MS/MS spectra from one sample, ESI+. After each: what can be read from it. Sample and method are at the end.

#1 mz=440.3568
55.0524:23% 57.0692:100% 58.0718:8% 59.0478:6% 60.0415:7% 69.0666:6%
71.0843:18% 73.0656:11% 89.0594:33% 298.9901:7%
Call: Likely formula C22H46O7 ([M+NH4]+, ion C22H50NO7+). Class: Organooxygen compounds. Confidence 0.82. Eluted at 143 s.
Candidates for C22H46O7 [M+NH4]+, with the chance of each: CCCCCCCCCCOCCOCCOCCOCCOCCOCCO, p=0.50 | other, p=0.50
Peak formulas, by exact mass: 89.0594 = C4H9O2+ | 73.0656 = C4H9O+ | 71.0843 = C5H11+ | 59.0478 = C3H7O+ | 57.0692 = C4H9+ | 55.0524 = C4H7+

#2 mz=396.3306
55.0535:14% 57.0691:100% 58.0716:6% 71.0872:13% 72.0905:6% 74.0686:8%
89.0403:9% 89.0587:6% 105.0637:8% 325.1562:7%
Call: Likely formula C20H42O6 ([M+NH4]+, ion C20H46NO6+). This scan alone may not settle the call. Confidence 0.71. Eluted at 145 s.
Candidates for C20H42O6 [M+NH4]+, with the chance of each: 2-[2-[2-[2-(2-decoxyethoxy)ethoxy]ethoxy]ethoxy]ethanol, CCCCCCCCCCOCCOCCOCCOCCOCCO, p=0.27 | 2-[2-[12-[2-(2-hydroxyethoxy)ethoxy]dodecoxy]ethoxy]ethanol, OCCOCCOCCCCCCCCCCCCOCCOCCO, p=0.06 | other, p=0.67
Peak formulas, by exact mass: 89.0587 = C4H9O2+ | 57.0691 = C4H9+ | 55.0535 = C4H7+

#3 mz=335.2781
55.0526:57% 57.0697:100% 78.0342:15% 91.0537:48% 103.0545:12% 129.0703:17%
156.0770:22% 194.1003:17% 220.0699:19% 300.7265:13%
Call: Likely formula C18H38O5 ([M+H]+, ion C18H39O5+). This scan alone may not settle the call. Confidence 0.92. Eluted at 146 s.
Candidates for C18H38O5 [M+H]+, with the chance of each: 2-[2-[2-(2-decoxyethoxy)ethoxy]ethoxy]ethanol, CCCCCCCCCCOCCOCCOCCOCCO, p=0.42 | 2-[2-[2-[2-(3-methylnonoxy)ethoxy]ethoxy]ethoxy]ethanol, CCCCCCC(C)CCOCCOCCOCCOCCO, p=0.05 | other, p=0.53
Peak formulas, by exact mass: 103.0545 = C8H7+ | 91.0537 = C7H7+ | 57.0697 = C4H9+ | 55.0526 = C4H7+

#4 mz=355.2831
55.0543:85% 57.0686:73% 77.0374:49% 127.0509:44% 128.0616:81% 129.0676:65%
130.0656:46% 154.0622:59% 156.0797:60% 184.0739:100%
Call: Low-mass fragments fit 57.0686 C4H9+, 55.0543 C4H7+. Eluted at 150 s.

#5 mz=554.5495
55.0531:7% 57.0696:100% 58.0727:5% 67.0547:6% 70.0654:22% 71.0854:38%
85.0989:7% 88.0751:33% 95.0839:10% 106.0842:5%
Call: Best ion formula, uncertain: C35H72NO3+. Confidence 0.88. Eluted at 151 s.
Peak formulas, by exact mass: 95.0839 = C7H11+ | 71.0854 = C5H11+ | 67.0547 = C5H7+ | 57.0696 = C4H9+ | 55.0531 = C4H7+

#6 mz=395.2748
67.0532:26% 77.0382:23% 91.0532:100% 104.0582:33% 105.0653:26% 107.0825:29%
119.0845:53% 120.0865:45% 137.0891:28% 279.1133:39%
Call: Best ion formula, uncertain: C23H39O5+. This scan alone may not settle the call. Some main peaks are unassigned, so the spectrum may be mixed. Eluted at 152 s.

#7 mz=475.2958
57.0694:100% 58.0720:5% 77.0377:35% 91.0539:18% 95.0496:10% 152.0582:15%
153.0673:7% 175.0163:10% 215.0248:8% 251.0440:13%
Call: Best ion formula, uncertain: C28H44O4P+. Confidence 0.51. Eluted at 152 s.
Peak formulas, by exact mass: 251.0440 = C12H12O4P+ | 153.0673 = C5H14O3P+ | 95.0496 = C6H7O+ | 91.0539 = C7H7+ | 77.0377 = C6H5+ | 57.0694 = C4H9+

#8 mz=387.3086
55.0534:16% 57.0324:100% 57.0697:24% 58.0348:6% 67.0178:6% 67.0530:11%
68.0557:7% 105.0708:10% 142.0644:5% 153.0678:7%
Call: Likely formula C22H42O5 ([M+H]+, ion C22H43O5+). Confidence 0.88. Eluted at 160 s.
Peak formulas, by exact mass: 105.0708 = C8H9+ | 67.0530 = C5H7+ | 67.0178 = C4H3O+ | 57.0697 = C4H9+ | 57.0324 = C3H5O+ | 55.0534 = C4H7+

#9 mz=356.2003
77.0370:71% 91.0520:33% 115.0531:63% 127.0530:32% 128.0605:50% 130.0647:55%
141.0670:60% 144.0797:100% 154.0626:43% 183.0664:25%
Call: Unassigned. Eluted at 164 s.

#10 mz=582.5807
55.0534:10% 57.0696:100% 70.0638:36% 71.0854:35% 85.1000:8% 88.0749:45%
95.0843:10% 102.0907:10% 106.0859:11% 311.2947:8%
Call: Formula candidates: C37H76NO3+, score 0.76. The first would be C37H75NO3 as [M+H]+. If C37H76NO3+: fragment formulas: 311.2947 C20H39O2+, 106.0859 C4H12NO2+, 102.0907 C5H12NO+, 95.0843 C7H11+, 88.0749 C4H10NO+, 85.1000 C6H13+, 71.0854 C5H11+, 70.0638 C4H8N+, 57.0696 C4H9+, 55.0534 C4H7+. Eluted at 170 s.

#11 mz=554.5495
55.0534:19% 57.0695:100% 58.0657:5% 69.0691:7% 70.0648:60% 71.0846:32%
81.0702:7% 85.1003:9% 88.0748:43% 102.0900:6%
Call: Best ion formula, uncertain: C35H72NO3+. Confidence 0.88. Eluted at 173 s.
Peak formulas, by exact mass: 85.1003 = C6H13+ | 81.0702 = C6H9+ | 71.0846 = C5H11+ | 69.0691 = C5H9+ | 57.0695 = C4H9+ | 55.0534 = C4H7+

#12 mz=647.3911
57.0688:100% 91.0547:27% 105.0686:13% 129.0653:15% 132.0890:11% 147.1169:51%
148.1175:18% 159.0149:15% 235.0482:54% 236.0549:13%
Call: Low-mass fragments fit 147.1169 C11H15+, 91.0547 C7H7+, 57.0688 C4H9+. Eluted at 191 s.

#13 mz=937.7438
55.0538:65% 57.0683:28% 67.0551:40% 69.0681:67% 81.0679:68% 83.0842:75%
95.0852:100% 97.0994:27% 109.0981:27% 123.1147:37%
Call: Best ion formula, uncertain: C57H102NaO8+. Confidence 0.59. Eluted at 191 s.
Peak formulas, by exact mass: 97.0994 = C7H13+ | 95.0852 = C7H11+ | 83.0842 = C6H11+ | 69.0681 = C5H9+ | 67.0551 = C5H7+ | 57.0683 = C4H9+ | 55.0538 = C4H7+

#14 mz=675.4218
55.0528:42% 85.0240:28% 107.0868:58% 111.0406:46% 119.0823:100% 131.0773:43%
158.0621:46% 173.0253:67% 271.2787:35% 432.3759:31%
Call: Low-mass fragments fit 107.0868 C8H11+, 55.0528 C4H7+. Eluted at 193 s.

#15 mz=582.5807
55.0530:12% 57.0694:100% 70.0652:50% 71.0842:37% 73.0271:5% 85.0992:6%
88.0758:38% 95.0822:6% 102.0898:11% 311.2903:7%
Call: Formula candidates: C37H76NO3+, score 0.81. The first would be C37H75NO3 as [M+H]+. If C37H76NO3+: fragment formulas: 311.2903 C20H39O2+, 102.0898 C5H12NO+, 88.0758 C4H10NO+, 73.0271 C3H5O2+, 71.0842 C5H11+, 70.0652 C4H8N+, 57.0694 C4H9+, 55.0530 C4H7+. Eluted at 201 s.

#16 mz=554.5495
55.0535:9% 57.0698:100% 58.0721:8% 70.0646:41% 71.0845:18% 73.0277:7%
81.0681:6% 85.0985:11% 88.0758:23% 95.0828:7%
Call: Best ion formula, uncertain: C35H72NO3+. Confidence 0.88. Eluted at 211 s.
Peak formulas, by exact mass: 81.0681 = C6H9+ | 73.0277 = C3H5O2+ | 71.0845 = C5H11+ | 57.0698 = C4H9+ | 55.0535 = C4H7+

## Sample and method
Source: Antarctic bacteria
Acquired on: Agilent QTOF
Preparation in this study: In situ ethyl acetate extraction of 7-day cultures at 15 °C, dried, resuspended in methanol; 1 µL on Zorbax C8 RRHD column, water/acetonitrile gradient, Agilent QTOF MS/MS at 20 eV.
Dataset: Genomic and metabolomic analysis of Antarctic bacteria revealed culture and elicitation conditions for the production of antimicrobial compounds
Keywords: Metabolome, Antarctic, Bacteria
